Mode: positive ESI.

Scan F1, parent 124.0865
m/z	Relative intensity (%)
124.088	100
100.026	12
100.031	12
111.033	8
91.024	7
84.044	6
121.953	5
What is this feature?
Tentative composition C6H10N3+. This scan alone may not settle the call. Observed at 5.8 min.

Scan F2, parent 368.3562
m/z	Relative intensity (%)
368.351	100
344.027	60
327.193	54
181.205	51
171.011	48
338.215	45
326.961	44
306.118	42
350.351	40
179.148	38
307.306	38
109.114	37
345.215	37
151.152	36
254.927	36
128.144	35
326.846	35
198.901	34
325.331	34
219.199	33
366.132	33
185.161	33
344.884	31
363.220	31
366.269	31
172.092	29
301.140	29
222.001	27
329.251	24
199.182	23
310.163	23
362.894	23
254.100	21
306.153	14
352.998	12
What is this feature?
Tentative composition C23H46NO2+. This scan alone may not settle the call. Much of the strong signal is not assigned to this ion. Observed at 6.5 min.

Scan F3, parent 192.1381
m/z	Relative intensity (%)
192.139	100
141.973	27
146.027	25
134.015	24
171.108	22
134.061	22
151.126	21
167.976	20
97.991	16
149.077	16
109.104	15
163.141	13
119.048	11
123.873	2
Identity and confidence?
Tentative composition C12H18NO+. This scan alone may not settle the call. Much of the strong signal is not assigned to this ion. Observed at 6.6 min.

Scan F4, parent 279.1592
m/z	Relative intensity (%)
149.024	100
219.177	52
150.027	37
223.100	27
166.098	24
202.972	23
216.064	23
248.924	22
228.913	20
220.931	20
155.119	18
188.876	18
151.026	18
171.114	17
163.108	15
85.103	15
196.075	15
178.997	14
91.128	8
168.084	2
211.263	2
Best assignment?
Tentative composition C16H23O4+. This scan alone may not settle the call. Observed at 6.4 min.

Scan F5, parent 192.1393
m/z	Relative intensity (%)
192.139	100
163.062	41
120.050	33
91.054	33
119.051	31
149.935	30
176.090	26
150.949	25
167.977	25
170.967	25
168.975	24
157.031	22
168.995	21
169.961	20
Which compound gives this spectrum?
Tentative composition C12H18NO+. Much of the strong signal is not assigned to this ion. Observed at 6.1 min.

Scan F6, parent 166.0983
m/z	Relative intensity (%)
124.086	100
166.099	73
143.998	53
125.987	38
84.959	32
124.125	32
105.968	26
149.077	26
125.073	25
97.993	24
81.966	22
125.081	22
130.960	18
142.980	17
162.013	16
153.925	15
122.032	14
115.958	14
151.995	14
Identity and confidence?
Tentative composition C8H12N3O+. This scan alone may not settle the call. Much of the strong signal is not assigned to this ion. Observed at 5.6 min.

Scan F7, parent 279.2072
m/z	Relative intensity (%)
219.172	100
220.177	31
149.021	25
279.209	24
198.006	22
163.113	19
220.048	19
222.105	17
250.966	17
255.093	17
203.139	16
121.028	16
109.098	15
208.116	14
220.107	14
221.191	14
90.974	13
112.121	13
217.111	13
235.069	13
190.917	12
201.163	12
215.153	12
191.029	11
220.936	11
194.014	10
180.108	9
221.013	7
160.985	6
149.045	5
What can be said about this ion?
Tentative composition C16H27N2O2+. This scan alone may not settle the call. Much of the strong signal is not assigned to this ion. Observed at 5.8 min.

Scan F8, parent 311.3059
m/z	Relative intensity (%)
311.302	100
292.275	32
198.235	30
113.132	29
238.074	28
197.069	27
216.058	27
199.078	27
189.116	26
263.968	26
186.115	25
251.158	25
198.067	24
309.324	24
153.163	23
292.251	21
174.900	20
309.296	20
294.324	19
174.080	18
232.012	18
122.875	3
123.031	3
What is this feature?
Fragments with one fitting formula: 153.163 C11H21+, 113.132 C8H17+. No confident formula. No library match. Observed at 5.9 min.

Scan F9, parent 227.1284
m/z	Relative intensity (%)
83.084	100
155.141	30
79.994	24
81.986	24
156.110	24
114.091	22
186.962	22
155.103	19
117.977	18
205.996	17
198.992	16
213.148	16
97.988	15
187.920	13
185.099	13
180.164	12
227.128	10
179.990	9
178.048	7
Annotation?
Tentative composition C12H19O4+. This ion alone may not settle the call. Much of the strong signal is not assigned to this ion. Observed at 5.3 min.

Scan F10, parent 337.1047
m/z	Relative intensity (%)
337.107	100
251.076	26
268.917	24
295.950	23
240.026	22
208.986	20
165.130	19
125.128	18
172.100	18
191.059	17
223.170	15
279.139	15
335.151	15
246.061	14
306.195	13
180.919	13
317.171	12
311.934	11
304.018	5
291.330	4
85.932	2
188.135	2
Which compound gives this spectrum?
Tentative composition C18H18NaO5+. This ion alone may not settle the call. Much of the strong signal is not assigned to this ion. Observed at 5.6 min.

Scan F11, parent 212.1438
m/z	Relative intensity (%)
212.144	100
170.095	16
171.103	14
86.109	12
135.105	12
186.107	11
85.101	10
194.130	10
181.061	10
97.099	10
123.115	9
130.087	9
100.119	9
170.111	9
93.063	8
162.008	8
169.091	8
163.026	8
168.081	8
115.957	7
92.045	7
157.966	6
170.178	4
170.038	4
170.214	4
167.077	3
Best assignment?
C15H18N+; most likely C15H17N as [M+H]+. No structure assigned. Observed at 6.6 min.

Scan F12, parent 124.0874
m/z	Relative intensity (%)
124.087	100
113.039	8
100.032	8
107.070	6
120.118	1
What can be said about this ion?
Ion formula C6H10N3+; adduct and structure open. This scan alone may not settle the call. Observed at 6.4 min.

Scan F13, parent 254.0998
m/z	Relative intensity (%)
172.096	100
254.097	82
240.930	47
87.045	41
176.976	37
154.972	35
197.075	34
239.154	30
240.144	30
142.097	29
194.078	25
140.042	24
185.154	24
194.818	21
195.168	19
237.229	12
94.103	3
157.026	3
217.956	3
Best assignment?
Precursor loses C2H4O2 to 194.078. Fragments with one fitting formula: 87.045 C4H7O2+. No confident formula. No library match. Observed at 6.1 min.

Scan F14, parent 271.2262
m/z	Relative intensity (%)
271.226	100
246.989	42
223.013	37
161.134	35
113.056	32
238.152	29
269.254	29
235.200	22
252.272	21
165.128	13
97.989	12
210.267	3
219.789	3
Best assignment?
Tentative composition C16H31O3+. This scan alone may not settle the call. Much of the strong signal is not assigned to this ion. Observed at 6.1 min.

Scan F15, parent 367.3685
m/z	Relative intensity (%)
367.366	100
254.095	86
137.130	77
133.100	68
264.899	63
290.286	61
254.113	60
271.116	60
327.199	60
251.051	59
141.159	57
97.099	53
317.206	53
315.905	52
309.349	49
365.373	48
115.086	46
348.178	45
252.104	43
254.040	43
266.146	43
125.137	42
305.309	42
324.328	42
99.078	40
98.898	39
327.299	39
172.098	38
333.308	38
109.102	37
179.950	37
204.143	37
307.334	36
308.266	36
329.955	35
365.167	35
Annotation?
Fragments with one fitting formula: 115.086 C5H11N2O+, 109.102 C8H13+. No confident formula. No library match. Observed at 6.5 min.

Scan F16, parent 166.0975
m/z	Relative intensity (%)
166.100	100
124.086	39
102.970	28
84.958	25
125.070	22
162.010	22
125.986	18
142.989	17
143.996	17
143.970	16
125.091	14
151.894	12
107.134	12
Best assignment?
Ion formula C8H12N3O+; adduct and structure open. This scan alone may not settle the call. Observed at 6.3 min.

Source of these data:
Acquired on: maXis
Study design: Skin swabs from Hadza people and from chimpanzees, plus environmental items such as repellents, were profiled by untargeted LC-MS/MS. The design compares skin of different body sites and species against control blanks.
Method: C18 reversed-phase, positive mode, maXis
Run type: blank
Data set: Skin of the Hadza - C18-LC-MS/MS Positive Polarity
Keywords: food, honey, plants, environment
Accession: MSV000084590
